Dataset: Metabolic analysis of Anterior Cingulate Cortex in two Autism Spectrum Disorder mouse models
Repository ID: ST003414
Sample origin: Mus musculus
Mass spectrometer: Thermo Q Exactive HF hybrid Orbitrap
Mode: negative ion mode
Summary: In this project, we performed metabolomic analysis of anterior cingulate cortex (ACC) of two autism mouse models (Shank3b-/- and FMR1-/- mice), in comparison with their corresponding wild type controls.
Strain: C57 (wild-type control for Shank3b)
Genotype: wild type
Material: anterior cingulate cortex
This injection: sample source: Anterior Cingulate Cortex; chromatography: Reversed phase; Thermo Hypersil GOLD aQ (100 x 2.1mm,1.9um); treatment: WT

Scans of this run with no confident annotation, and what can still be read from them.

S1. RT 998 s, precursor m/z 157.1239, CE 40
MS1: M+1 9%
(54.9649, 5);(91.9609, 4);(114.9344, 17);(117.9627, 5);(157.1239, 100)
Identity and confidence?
Ion formula C9H17O2-; adduct and structure open.

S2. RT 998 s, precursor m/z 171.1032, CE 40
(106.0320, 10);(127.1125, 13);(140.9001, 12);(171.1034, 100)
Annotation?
Ion formula C9H15O3-; adduct and structure open. The spectrum may be mixed.

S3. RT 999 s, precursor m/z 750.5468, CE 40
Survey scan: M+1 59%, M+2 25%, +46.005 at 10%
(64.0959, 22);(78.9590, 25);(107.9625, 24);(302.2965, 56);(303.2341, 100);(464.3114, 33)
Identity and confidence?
Ion C43H77NO7P-, likely [M-H]- of C43H78NO7P; structure open. Class: Glycerophospholipids. Estimated probability 0.96.
Fragment ions: 78.9590 = O3P- | 303.2341 = C20H31O2-

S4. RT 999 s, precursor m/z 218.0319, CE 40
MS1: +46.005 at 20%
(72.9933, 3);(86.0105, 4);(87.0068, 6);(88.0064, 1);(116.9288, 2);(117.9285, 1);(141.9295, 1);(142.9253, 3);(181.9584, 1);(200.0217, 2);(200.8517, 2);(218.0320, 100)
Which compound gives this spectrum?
Likely inorganic or metal-containing ion. This scan alone may not settle the call. Estimated probability 0.78.

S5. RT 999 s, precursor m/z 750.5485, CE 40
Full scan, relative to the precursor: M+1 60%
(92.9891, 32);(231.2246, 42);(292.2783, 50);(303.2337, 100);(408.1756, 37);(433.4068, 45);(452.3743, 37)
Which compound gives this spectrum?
Ion C43H77NO7P-, likely [M-H]- of C43H78NO7P; structure open. Class: Glycerophospholipids. This scan alone may not settle the call. Estimated probability 0.86.
Fragment ions: 303.2337 = C20H31O2- | 433.4068 = C29H53O2- | 452.3743 = C27H50NO4-

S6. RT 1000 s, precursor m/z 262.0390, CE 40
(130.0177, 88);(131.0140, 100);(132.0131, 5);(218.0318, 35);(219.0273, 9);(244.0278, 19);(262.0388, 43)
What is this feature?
Likely metal adduct ion. Estimated probability 0.60.

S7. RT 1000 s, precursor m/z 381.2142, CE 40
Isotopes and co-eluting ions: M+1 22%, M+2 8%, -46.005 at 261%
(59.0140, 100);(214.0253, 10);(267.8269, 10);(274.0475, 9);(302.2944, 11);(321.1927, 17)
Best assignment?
Precursor loses C2H4O2 to 321.1927. Ranked ion formulas (unconfirmed): C17H33O9-, score 0.58. Assuming C17H33O9-: fragment formulas: 321.1927 C15H29O7-, 59.0140 C2H3O2-.

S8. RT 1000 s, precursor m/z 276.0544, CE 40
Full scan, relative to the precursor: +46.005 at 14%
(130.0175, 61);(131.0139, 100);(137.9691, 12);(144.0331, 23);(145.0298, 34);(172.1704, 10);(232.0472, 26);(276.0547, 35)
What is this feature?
Ranked ion formulas (unconfirmed): C13H11ClN3O2-, score 0.10.

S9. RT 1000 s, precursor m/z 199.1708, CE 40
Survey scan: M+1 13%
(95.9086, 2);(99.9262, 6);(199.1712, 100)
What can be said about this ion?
Best ion formula, uncertain: C12H23O2-. This scan alone may not settle the call.

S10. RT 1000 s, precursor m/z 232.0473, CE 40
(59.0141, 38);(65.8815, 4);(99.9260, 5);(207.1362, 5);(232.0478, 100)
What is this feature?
Best ion formula, uncertain: C8H10NO7-. This scan alone may not settle the call. Estimated probability 0.73.
Chance of each structure for C8H11NO7 [M-H]-: 2,3-diacetyloxy-4-amino-4-oxobutanoic acid, CC(=O)OC(C(N)=O)C(OC(C)=O)C(=O)O 0.14 | CC(=O)OC1COC2C(O[N+](=O)[O-])COC12 0.03 | not listed 0.83
Fragment ions: 59.0141 = C2H3O2- (C6H7NO5 lost) | 232.0478 = C8H10NO7- (precursor)

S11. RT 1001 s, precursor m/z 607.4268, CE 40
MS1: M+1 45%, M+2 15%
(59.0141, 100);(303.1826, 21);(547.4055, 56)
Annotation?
Precursor loses C2H4O2 to 547.4055. Ranked ion formulas (unconfirmed): C32H63O8S-, score 0.88. Assuming C32H63O8S-: fragment formulas: 547.4055 C30H59O6S-, 303.1826 C15H27O6-, 59.0141 C2H3O2-.

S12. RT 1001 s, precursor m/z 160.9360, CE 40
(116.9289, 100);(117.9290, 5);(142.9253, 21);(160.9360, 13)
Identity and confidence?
Likely inorganic or metal-containing ion. Estimated probability 0.80.

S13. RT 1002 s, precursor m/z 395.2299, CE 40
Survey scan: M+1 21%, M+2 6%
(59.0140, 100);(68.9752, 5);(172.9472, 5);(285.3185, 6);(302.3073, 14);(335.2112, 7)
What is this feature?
Ranked ion formulas (unconfirmed): C18H35O9-, score 0.50.

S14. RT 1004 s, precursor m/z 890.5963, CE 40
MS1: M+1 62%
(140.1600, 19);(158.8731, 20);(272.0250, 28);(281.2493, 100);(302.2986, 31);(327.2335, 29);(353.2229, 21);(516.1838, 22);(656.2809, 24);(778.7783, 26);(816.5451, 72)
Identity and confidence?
Probably PC 40:7, C48H82NO8P, as [M+CH3COO]-. Estimated probability 0.72.
Fragment ions: 272.0250 = C14H9O4P-• | 281.2493 = C18H33O2- | 327.2335 = C22H31O2- | 353.2229 = C19H31NO5-•

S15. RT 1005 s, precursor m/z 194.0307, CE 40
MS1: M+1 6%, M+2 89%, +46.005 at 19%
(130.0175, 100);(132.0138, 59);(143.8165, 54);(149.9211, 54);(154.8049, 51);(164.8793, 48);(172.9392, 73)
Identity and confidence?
Likely inorganic or metal-containing ion. Estimated probability 0.65.
